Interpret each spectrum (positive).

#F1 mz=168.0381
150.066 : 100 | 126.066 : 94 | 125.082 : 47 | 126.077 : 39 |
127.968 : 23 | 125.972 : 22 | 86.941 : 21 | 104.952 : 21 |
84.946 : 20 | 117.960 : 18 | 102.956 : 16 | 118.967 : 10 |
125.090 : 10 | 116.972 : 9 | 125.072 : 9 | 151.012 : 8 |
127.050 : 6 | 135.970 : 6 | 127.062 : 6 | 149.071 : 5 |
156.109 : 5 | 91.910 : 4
Likely inorganic or metal-containing ion. A better scan would help confirm this. Observed at 9.4 min.

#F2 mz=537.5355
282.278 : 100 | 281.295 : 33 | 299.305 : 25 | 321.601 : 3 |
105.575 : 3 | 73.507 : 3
[M+H]+ of C34H68N2O2; probably N-[2-(hexadecanoylamino)ethyl]hexadecanamide, CCCCCCCCCCCCCCCC(=O)NCCNC(=O)CCCCCCCCCCCCCCC or a near isomer. Class: Fatty Acyls. Observed at 9.4 min.
Peaks:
  281.295 C18H37N2+
  282.278 C18H36NO+
  299.305 C18H39N2O+
Ranked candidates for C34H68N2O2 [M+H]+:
  N-[2-(hexadecanoylamino)ethyl]hexadecanamide, CCCCCCCCCCCCCCCC(=O)NCCNC(=O)CCCCCCCCCCCCCCC: 73%
  2-hexyl-N-[2-(2-hexyldecanoylamino)ethyl]decanamide, CCCCCCCCC(CCCCCC)C(=O)NCCNC(=O)C(CCCCCC)CCCCCCCC: 4%
  not listed: 23%

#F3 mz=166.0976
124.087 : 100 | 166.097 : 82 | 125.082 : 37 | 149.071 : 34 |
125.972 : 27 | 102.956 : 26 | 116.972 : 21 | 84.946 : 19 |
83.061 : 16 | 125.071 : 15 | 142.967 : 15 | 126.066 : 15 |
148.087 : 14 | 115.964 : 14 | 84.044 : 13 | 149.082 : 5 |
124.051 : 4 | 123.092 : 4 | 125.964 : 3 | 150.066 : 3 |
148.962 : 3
Ion C8H12N3O+, likely [M+H]+ of C8H11N3O; structure open. Observed at 9.4 min.
Peaks:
  83.061 C4H7N2+ (C4H5NO lost)
  84.044 C4H6NO+ (C4H6N2 lost)
  124.051 C5H6N3O+ (C3H6 lost)
  124.087 C6H10N3+ (C2H2O lost)
  125.071 C6H9N2O+ (C2H3N lost)
  126.066 C5H8N3O+ (C3H4 lost)
  148.087 C8H10N3+ (H2O lost)
  149.071 C8H9N2O+ (NH3 lost)
  166.097 C8H12N3O+ precursor

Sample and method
MS platform: Q Exactive
Run type: blank
Method: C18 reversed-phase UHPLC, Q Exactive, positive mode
Dataset: SEED - Rat Cecum
Keywords: SEED, CMI, rat, cecum
Repository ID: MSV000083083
